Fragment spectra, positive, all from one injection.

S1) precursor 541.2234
87.0444:8[C4H7O2+] 89.0602:21[C4H9O2+] 99.0443:5[C5H7O2+] 101.0599:7[C5H9O2+] 107.0858:6[C8H11+] 125.0961:11 133.0858:13 169.0469:9[C6H10NaO4+] 184.0733:7[C9H12O4+•] 211.0939:6[C9H16NaO4+] 243.1587:27[C13H23O4+] 353.1207:11[C15H22NaO8+ (C9H16O4 lost)] 395.1671:24[C18H28NaO8+ (C6H10O4 lost)] 541.2241:100[C24H38NaO12+ precursor]
Assignment: Likely formula C24H38O12 ([M+Na]+, ion C24H38NaO12+). Class: Carboxylic acids and derivatives. This scan alone may not settle the call. RT 3.9 min.
Structure candidates for C24H38O12 [M+Na]+, most likely first: O=C(O)CCCCC(=O)OCCOC(=O)CCCCCCC(=O)OCCOC(=O)CCCCC(=O)O (in silico) (0.12); something else (0.88)

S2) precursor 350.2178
83.0860:11[C6H11+] 93.0702:8[C7H9+] 97.1015:27[C7H13+] 107.0858:13[C8H11+] 125.0961:46 145.0857:94[C7H13O3+] 146.0892:9 171.1014:11[C9H15O3+ (C7H17NO4 lost)] 189.1119:49[C9H17O4+ (C7H15NO3 lost)] 227.1272:59 228.1307:9 245.1377:42[C12H21O5+ (C4H11NO2 lost)] 315.1796:100[C16H27O6+ (H2O + NH3 lost)] 316.1831:23
Assignment: Tentative composition C16H32NO7+. RT 3.9 min.

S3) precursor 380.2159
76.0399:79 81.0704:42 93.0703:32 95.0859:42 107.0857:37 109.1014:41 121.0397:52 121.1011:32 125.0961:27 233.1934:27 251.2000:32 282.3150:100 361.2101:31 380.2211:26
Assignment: Low-mass fragments fit 121.1011 C9H13+, 109.1014 C8H13+, 107.0857 C8H11+, 95.0859 C7H11+, 93.0703 C7H9+, 81.0704 C6H9+, 76.0399 C2H6NO2+. RT 3.9 min.

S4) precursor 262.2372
81.0704:2[C6H9+ (C8H23NO3 lost)] 88.0761:6[C4H10NO+ (C10H22O2 lost)] 93.0702:2[C7H9+ (C7H23NO3 lost)] 95.0858:2[C7H11+ (C7H21NO3 lost)] 99.0444:5[C5H7O2+ (C9H25NO lost)] 107.0856:2[C8H11+ (C6H21NO3 lost)] 109.1014:2[C8H13+ (C6H19NO3 lost)] 118.0863:3[C5H12NO2+ (C9H20O lost)] 122.0812:7[C4H12NO3+ (C10H20 lost)] 133.1010:1 214.2162:35[C13H28NO+ (CH4O2 lost)] 215.2196:5 245.1545:2 262.2373:100[C14H32NO3+ precursor]
Assignment: Likely formula C14H31NO3 ([M+H]+, ion C14H32NO3+). RT 3.9 min.
Structure candidates for C14H31NO3 [M+H]+, most likely first: N,N-bis(2-hydroxyethyl)decan-1-amine oxide, CCCCCCCCCC[N+]([O-])(CCO)CCO (0.34); something else (0.66)

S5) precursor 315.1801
81.0704:16[C6H9+] 83.0860:27[C6H11+] 97.1015:84[C7H13+] 107.0857:27[C8H11+] 125.0961:100 133.1011:16 135.0804:12[C9H11O+ (C7H16O5 lost)] 151.1116:11[C10H15O+ (C6H12O5 lost)] 171.1015:12[C9H15O3+ (C7H12O3 lost)] 189.1119:81[C9H17O4+ (C7H10O2 lost)] 190.1153:11 227.1268:25 256.2267:26 315.1799:76[C16H27O6+ precursor]
Assignment: Likely formula C16H26O6 ([M+H]+, ion C16H27O6+). This scan alone may not settle the call. RT 3.9 min.

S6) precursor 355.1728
81.0704:4[C6H9+] 83.0861:3[C6H11+] 93.0702:4[C7H9+] 95.0859:6[C7H11+] 99.0444:4[C5H7O2+] 107.0858:4[C8H11+] 109.1013:3[C8H13+] 123.0805:3[C8H11O+] 125.0962:4 137.0595:3[C8H9O2+] 145.0858:5[C7H13O3+] 162.0659:7 211.0938:12[C9H16NaO4+ (C7H12O3 lost)] 355.1721:100[C16H28NaO7+ precursor]
Assignment: Tentative composition C16H28NaO7+. RT 3.9 min.

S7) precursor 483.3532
87.0445:6[C4H7O2+] 89.0601:8[C4H9O2+] 99.0444:6[C5H7O2+] 99.0808:7[C6H11O+] 107.0859:5[C8H11+] 115.0755:9[C6H11O2+] 117.0912:100[C6H13O2+] 118.0945:8 123.0418:10 125.0962:6 133.0860:5 175.1328:30[C9H19O3+] 233.1745:7[C12H25O4+] 447.3466:12
Assignment: Tentatively PPG (8), CC(O)COC(C)COC(C)COC(C)COC(C)COC(C)COC(C)COC(C)CO (C24H50O9, [M+H]+). Class: Organooxygen compounds. This scan alone may not settle the call. RT 3.9 min.
Structure candidates for C24H50O9 [M+H]+, most likely first: PPG (8), CC(O)COC(C)COC(C)COC(C)COC(C)COC(C)COC(C)COC(C)CO (0.57); OCCCOCCCOCCCOCCCOCCCOCCCOCCCOCCCO (0.03); something else (0.40)

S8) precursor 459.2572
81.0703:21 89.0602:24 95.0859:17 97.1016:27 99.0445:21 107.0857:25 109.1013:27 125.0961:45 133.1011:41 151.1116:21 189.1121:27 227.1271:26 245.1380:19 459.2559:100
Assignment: Low-mass fragments fit 109.1013 C8H13+, 107.0857 C8H11+, 99.0445 C5H7O2+, 97.1016 C7H13+, 95.0859 C7H11+, 89.0602 C4H9O2+, 81.0703 C6H9+. RT 3.9 min.

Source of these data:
Listed for the study as a whole: Homo sapiens, environmental samples
MS platform: Orbitrap (Q-Exactive)
Study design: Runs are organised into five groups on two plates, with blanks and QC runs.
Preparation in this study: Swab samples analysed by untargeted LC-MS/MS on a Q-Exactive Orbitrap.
Material: swab
MassIVE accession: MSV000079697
